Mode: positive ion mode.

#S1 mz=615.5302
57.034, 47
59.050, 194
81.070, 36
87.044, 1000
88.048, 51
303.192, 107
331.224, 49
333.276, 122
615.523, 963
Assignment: Ranked ion formulas (unconfirmed): C35H71N2O6+ (score 0.87, explains 88%). Under C35H71N2O6+: peaks explained: 333.276 C17H37N2O4+, 331.224 C16H31N2O5+, 303.192 C14H27N2O5+, 87.044 C4H7O2+, 59.050 C3H7O+, 57.034 C3H5O+. Retention time: 458 s.

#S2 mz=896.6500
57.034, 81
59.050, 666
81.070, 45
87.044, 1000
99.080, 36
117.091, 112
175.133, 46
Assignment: Small ions: 117.091 C6H13O2+, 87.044 C4H7O2+, 59.050 C3H7O+, 57.034 C3H5O+. Retention time: 427 s.

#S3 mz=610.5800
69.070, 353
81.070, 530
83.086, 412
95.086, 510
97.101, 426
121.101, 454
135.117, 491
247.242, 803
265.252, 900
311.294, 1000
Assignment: Tentatively 2-[(Z)-octadec-9-enoyl]oxyethyl octadecanoate, CCCCCCCCC=CCCCCCCCC(=O)OCCOC(=O)CCCCCCCCCCCCCCCCC or a related isomer (C38H72O4, [M+NH4]+). Likely class: Fatty Acyls. Estimated probability 0.52. Retention time: 428 s.
Annotated peaks: 69.070 C5H9+ | 81.070 C6H9+ | 83.086 C6H11+ | 95.086 C7H11+ | 97.101 C7H13+ | 135.117 C10H15+ | 247.242 C18H31+ | 265.252 C18H33O+ | 311.294 C20H39O2+

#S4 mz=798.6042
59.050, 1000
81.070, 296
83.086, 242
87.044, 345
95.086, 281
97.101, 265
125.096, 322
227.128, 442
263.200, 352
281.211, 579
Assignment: Small ions: 97.101 C7H13+, 95.086 C7H11+, 87.044 C4H7O2+, 83.086 C6H11+, 81.070 C6H9+, 59.050 C3H7O+. Retention time: 387 s.

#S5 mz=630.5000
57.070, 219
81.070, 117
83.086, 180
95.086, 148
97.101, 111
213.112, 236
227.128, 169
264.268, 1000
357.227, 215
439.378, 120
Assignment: Small ions: 97.101 C7H13+, 95.086 C7H11+, 83.086 C6H11+, 81.070 C6H9+, 57.070 C4H9+. Retention time: 387 s.

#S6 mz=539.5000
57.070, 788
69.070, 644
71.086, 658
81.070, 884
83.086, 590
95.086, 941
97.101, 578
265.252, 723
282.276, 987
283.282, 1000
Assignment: Small ions: 97.101 C7H13+, 95.086 C7H11+, 83.086 C6H11+, 81.070 C6H9+, 71.086 C5H11+, 69.070 C5H9+, 57.070 C4H9+. Retention time: 450 s.

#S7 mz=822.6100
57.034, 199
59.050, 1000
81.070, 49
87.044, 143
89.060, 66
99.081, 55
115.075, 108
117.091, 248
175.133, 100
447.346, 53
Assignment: Small ions: 115.075 C6H11O2+, 99.081 C6H11O+, 89.060 C4H9O2+, 87.044 C4H7O2+, 59.050 C3H7O+, 57.034 C3H5O+. Retention time: 440 s.

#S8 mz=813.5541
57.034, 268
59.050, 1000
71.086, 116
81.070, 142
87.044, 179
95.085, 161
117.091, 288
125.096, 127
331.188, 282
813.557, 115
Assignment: Small ions: 95.085 C7H11+, 87.044 C4H7O2+, 81.070 C6H9+, 71.086 C5H11+, 59.050 C3H7O+, 57.034 C3H5O+. Retention time: 405 s.

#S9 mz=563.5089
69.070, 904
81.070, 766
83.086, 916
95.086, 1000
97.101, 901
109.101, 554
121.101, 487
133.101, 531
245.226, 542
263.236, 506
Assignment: Small ions: 109.101 C8H13+, 97.101 C7H13+, 95.086 C7H11+, 83.086 C6H11+, 81.070 C6H9+, 69.070 C5H9+. Retention time: 383 s.

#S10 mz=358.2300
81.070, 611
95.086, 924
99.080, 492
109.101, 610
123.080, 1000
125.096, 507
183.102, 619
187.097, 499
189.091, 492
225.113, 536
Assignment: Small ions: 109.101 C8H13+, 99.080 C6H11O+, 95.086 C7H11+, 81.070 C6H9+. Retention time: 285 s.

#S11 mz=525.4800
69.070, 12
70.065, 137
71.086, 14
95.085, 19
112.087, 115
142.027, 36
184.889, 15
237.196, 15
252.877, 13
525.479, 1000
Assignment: Small ions: 112.087 C5H10N3+, 95.085 C7H11+, 71.086 C5H11+, 70.065 C4H8N+, 69.070 C5H9+. Often a marker: 70.065 (proline immonium); isomers are possible. Retention time: 461 s.

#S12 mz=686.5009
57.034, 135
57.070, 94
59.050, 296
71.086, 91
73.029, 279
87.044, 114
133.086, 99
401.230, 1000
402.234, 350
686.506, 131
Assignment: Small ions: 87.044 C4H7O2+, 73.029 C3H5O2+, 71.086 C5H11+, 59.050 C3H7O+, 57.070 C4H9+, 57.034 C3H5O+. Retention time: 434 s.

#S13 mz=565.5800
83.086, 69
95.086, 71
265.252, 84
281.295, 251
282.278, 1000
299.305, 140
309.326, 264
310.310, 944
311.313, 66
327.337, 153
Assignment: Small ions: 95.086 C7H11+, 83.086 C6H11+. Retention time: 448 s.

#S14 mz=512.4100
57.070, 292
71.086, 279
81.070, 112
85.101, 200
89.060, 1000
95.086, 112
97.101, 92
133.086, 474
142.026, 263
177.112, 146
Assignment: Small ions: 97.101 C7H13+, 95.086 C7H11+, 89.060 C4H9O2+, 85.101 C6H13+, 81.070 C6H9+, 71.086 C5H11+, 57.070 C4H9+. Often a marker: 89.060 (polyethylene glycol unit); isomers are possible. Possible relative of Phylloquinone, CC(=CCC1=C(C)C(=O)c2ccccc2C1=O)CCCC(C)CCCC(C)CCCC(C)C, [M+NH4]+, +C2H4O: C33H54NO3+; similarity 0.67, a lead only. Retention time: 329 s.

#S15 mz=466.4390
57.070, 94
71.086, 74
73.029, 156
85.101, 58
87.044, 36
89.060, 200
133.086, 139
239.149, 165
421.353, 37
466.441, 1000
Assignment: Small ions: 89.060 C4H9O2+, 87.044 C4H7O2+, 85.101 C6H13+, 73.029 C3H5O2+, 71.086 C5H11+, 57.070 C4H9+. Often a marker: 89.060 (polyethylene glycol unit); isomers are possible. Retention time: 448 s.

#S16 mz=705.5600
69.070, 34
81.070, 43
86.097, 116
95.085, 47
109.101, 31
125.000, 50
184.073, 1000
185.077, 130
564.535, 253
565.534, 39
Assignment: Tentative composition C39H79NO7P+. What was isolated is the M+1 isotope of that ion. Estimated probability 0.64. Retention time: 462 s.

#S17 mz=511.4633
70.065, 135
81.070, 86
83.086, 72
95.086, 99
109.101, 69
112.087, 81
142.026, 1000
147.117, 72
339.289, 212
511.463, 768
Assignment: Small ions: 147.117 C11H15+, 112.087 C5H10N3+, 109.101 C8H13+, 95.086 C7H11+, 83.086 C6H11+, 81.070 C6H9+, 70.065 C4H8N+. Retention time: 463 s.

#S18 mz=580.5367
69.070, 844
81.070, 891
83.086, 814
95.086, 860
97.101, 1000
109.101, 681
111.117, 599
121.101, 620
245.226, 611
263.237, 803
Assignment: Small ions: 111.117 C8H15+, 109.101 C8H13+, 97.101 C7H13+, 95.086 C7H11+, 83.086 C6H11+, 81.070 C6H9+, 69.070 C5H9+. Retention time: 381 s.

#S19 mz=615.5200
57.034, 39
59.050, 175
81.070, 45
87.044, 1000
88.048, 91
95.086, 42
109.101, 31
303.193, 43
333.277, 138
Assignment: Small ions: 87.044 C4H7O2+, 59.050 C3H7O+. Retention time: 447 s.

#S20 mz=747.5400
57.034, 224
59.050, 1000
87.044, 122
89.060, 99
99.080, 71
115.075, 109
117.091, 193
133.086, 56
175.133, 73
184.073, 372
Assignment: Small ions: 115.075 C6H11O2+, 89.060 C4H9O2+, 87.044 C4H7O2+, 59.050 C3H7O+, 57.034 C3H5O+. Retention time: 439 s.

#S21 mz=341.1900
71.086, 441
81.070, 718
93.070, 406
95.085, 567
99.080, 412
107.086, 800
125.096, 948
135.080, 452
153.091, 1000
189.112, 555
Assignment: Small ions: 107.086 C8H11+, 95.085 C7H11+, 93.070 C7H9+, 81.070 C6H9+, 71.086 C5H11+. Ranked ion formulas (unconfirmed): C13H29N2O8+ (score 0.09, explains 96%). Retention time: 273 s.

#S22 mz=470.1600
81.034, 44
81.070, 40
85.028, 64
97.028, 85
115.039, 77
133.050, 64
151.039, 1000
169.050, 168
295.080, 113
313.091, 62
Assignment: Small ions: 115.039 C5H7O3+, 97.028 C5H5O2+, 85.028 C4H5O2+. Retention time: 153 s.

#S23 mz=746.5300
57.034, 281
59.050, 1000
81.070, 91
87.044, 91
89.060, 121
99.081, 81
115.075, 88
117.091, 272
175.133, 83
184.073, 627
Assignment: Small ions: 117.091 C6H13O2+, 115.075 C6H11O2+, 99.081 C6H11O+, 89.060 C4H9O2+, 87.044 C4H7O2+, 81.070 C6H9+, 59.050 C3H7O+, 57.034 C3H5O+. Ranked ion formulas (unconfirmed): C40H77NO9P+ (score 0.31, explains 90%). Retention time: 416 s.

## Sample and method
Organism: Homo sapiens
Mass spectrometer: Q Exactive
Study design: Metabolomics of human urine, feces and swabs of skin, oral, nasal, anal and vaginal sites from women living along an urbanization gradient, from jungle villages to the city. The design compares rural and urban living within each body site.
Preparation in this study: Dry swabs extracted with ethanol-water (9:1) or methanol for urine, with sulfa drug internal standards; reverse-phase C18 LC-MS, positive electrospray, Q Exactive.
This injection: extract: ethanol-water (9:1); material: anal region; clinical group: healthy; method: C18 positive ESI, Q Exactive
Project: Amerindians UrbanizationGradient
MassIVE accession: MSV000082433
